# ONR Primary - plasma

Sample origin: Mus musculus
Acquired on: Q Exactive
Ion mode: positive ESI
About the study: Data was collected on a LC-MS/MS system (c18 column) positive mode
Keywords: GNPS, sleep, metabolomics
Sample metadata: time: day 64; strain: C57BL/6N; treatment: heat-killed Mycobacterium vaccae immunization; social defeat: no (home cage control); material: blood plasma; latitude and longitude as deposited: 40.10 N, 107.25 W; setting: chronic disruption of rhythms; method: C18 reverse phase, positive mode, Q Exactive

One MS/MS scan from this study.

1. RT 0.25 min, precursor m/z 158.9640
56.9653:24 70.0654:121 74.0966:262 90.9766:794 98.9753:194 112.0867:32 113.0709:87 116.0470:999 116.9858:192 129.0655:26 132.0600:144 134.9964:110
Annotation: Formula: undetermined. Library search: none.
